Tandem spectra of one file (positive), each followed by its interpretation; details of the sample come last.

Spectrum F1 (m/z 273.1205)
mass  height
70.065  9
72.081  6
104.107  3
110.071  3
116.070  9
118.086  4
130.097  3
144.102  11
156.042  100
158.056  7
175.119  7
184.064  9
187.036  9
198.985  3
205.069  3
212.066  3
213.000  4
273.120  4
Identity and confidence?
Tentative composition C13H18N2NaO3+. Eluted at 0.3 min.

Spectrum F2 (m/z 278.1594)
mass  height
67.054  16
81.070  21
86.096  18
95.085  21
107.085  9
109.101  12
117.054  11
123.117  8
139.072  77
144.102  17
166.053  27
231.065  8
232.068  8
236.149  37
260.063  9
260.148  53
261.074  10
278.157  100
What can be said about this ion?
Neutral losses: H2O to 260.148, C2H2O to 236.149. Small ions: 144.102 C7H14NO2+, 117.054 C5H9O3+, 109.101 C8H13+, 95.085 C7H11+, 86.096 C5H12N+, 81.070 C6H9+, 67.054 C5H7+. Possible markers: 86.096 (leucine or isoleucine immonium). Eluted at 0.4 min.

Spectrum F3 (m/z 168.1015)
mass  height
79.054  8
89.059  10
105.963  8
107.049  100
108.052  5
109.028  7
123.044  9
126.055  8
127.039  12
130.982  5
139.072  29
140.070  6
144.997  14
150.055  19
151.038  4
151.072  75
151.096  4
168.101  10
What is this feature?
Ion formula C9H14NO2+; adduct and structure open. Eluted at 0.4 min.

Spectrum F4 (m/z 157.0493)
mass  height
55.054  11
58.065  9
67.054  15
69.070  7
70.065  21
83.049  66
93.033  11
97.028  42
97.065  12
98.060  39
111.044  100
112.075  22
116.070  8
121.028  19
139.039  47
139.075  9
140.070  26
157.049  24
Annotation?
Neutral losses: H2O to 139.039, CH2O2 to 111.044, C2H4O2 to 97.028, C2H2O3 to 83.049. Small ions: 139.039 C7H7O3+, 111.044 C6H7O2+, 97.065 C6H9O+, 97.028 C5H5O2+, 93.033 C6H5O+, 83.049 C5H7O+, 67.054 C5H7+, 55.054 C4H7+. Eluted at 0.5 min.

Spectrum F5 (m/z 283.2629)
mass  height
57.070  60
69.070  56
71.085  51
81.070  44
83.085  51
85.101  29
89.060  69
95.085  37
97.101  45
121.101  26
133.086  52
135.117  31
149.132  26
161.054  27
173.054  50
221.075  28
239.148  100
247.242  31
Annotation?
Neutral losses: 2 H2O to 247.242. Ion formula C18H35O2+; adduct and structure open. Eluted at 0.8 min.

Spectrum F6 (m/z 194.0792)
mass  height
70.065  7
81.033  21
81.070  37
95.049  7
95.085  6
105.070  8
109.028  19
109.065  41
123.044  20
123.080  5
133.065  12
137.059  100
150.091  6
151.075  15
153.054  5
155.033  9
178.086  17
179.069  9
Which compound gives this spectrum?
Small ions: 151.075 C9H11O2+, 123.044 C7H7O2+, 109.065 C7H9O+, 109.028 C6H5O2+, 105.070 C8H9+, 81.070 C6H9+, 81.033 C5H5O+, 70.065 C4H8N+. Eluted at 0.8 min.

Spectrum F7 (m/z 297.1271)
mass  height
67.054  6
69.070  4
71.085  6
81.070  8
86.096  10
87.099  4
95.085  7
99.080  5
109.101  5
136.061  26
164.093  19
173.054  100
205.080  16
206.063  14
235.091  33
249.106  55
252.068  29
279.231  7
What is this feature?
Neutral losses: C3H9NO2 to 206.063. Small ions: 99.080 C6H11O+, 95.085 C7H11+, 86.096 C5H12N+, 81.070 C6H9+, 71.085 C5H11+, 67.054 C5H7+. Eluted at 0.9 min.

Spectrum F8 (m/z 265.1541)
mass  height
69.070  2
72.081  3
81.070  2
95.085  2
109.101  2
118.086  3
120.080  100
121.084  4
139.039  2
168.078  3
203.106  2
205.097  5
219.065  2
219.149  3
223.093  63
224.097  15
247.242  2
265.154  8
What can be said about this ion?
Tentatively Phenylalanylvaline, CC(C)C(NC(=O)C(N)Cc1ccccc1)C(=O)O or a related isomer (C14H20N2O3, [M+H]+). Eluted at 1.4 min.
Structure candidates for C14H20N2O3 [M+H]+, most likely first: Phenylalanylvaline, CC(C)C(NC(=O)C(N)Cc1ccccc1)C(=O)O: 0.12 | CC(C)C(NC(=O)CNCc1ccccc1)C(=O)O: 0.04 | something else: 0.84

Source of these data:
Instrument: Q Exactive
Study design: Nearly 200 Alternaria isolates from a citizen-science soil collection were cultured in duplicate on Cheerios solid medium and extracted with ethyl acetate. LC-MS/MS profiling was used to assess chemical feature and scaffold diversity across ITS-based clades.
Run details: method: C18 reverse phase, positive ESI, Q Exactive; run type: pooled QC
Title: Chemical and Genetic Fungal Diversity
